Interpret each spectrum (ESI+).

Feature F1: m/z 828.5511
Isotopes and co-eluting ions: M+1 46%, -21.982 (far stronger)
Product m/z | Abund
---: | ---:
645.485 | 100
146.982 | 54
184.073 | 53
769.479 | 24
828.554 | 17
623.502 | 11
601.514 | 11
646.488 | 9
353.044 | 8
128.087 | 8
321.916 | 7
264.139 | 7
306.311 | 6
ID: A weak lead: PC 38:6, C46H80NO8P, [M+Na]+. Estimated probability 0.64. Observed at 10.0 min. Collision energy 30.
Peak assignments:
- 828.554 = C46H80NNaO8P+ precursor
- 769.479 = C43H71NaO8P+ (C3H9N lost)
- 623.502 = C41H67O4+
- 601.514 = C37H70NaO4+
- 264.139 = C18H18NO+
- 146.982 = C2H5NaO4P+

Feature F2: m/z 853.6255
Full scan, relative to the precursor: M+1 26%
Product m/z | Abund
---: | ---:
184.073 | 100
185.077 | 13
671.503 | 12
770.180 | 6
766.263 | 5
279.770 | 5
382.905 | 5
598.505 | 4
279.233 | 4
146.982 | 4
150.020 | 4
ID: A weak lead: PC 40:6, C48H84NO8P, [M+NH4]+. What was isolated is the M+2 isotope of that ion. Estimated probability 0.55. Observed at 10.0 min. Collision energy 30.

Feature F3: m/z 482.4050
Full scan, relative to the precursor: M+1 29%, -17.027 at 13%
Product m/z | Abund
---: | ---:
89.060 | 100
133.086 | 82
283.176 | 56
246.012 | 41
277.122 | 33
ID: C25H56NO7+; most likely C25H52O7 as [M+NH4]+. No structure assigned. Likely class: Organooxygen compounds. This scan alone may not settle the call. Estimated probability 0.89. Observed at 10.0 min. Collision energy 30.
Peak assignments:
- 283.176 = C12H27O7+ (C13H29N lost)
Possible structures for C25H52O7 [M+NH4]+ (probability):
- 34% CCCCCCCCCCCCCOCCOCCOCCOCCOCCOCCO
- 66% not listed

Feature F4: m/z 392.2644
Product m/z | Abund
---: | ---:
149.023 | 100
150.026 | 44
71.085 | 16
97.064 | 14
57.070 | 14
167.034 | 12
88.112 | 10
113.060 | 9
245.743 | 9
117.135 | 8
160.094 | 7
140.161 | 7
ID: Ion formula probably C19H38NO7+. This ion alone may not settle the call. Estimated probability 0.77. The spectrum may be mixed. Observed at 10.0 min. Collision energy 30.
Peak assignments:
- 167.034 = C8H7O4+
- 149.023 = C8H5O3+
- 113.060 = C6H9O2+
- 97.064 = C6H9O+
- 88.112 = C5H14N+
- 71.085 = C5H11+
- 57.070 = C4H9+

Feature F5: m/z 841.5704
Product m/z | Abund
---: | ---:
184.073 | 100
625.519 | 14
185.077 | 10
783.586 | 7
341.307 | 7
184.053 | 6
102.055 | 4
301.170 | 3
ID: Ion formula probably C45H82N2O10P+. The spectrum may be mixed. Observed at 10.0 min. Collision energy 30.
Peak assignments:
- 625.519 = C41H69O4+
- 184.073 = C5H15NO4P+
- 102.055 = C4H8NO2+

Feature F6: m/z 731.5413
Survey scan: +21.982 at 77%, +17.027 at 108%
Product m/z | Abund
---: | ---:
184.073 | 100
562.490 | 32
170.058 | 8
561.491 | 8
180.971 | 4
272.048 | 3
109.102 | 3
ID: Ion formula probably C40H77NO8P+. Observed at 10.1 min. Collision energy 30.

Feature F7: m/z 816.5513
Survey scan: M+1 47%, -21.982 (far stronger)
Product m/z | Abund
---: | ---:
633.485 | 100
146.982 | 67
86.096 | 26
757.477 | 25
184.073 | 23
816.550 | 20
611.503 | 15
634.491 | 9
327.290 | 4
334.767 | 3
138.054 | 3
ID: C45H80NNaO8P+; most likely C45H80NO8P as [M+Na]+. No structure assigned. Likely class: Glycerophospholipids. Estimated probability 0.84. Observed at 10.1 min. Collision energy 30.
Peak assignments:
- 816.550 = C45H80NNaO8P+ precursor
- 757.477 = C42H71NaO8P+ (C3H9N lost)
- 611.503 = C40H67O4+
- 146.982 = C2H5NaO4P+
- 86.096 = C5H12N+

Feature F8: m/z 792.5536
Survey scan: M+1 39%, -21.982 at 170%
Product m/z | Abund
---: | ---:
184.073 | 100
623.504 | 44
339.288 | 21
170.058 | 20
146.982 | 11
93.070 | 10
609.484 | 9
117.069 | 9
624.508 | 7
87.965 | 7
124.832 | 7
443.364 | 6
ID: C45H79NO8P+; most likely C45H78NO8P as [M+H]+. No structure assigned. Likely class: Glycerophospholipids. Estimated probability 0.96. Observed at 10.1 min. Collision energy 30.
Peak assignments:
- 609.484 = C33H70O7P+ (C12H9NO lost)
- 443.364 = C26H52O3P+
- 339.288 = C21H39O3+
- 184.073 = C5H15NO4P+
- 170.058 = C4H13NO4P+
- 117.069 = C9H9+
- 93.070 = C7H9+
Possible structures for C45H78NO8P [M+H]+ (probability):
- 25% PE-NMe2(18:2(9Z,12Z)/20:4(5Z,8Z,11Z,14Z)), CCCCCC=CCC=CCC=CCC=CCCCC(=O)OC(COC(=O)CCCCCCCC=CCC=CCCCCC)COP(=O)(O)OCCN(C)C
- 23% PE-NMe2(20:4(5Z,8Z,11Z,14Z)/18:2(9Z,12Z)), CCCCCC=CCC=CCC=CCC=CCCCC(=O)OCC(COP(=O)(O)OCCN(C)C)OC(=O)CCCCCCCC=CCC=CCCCCC
- 52% not listed

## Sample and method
Acquired on: Thermo Orbitrap ID-X Tribrid
Run type: pooled QC
Method: positive mode lipidomics, C18
This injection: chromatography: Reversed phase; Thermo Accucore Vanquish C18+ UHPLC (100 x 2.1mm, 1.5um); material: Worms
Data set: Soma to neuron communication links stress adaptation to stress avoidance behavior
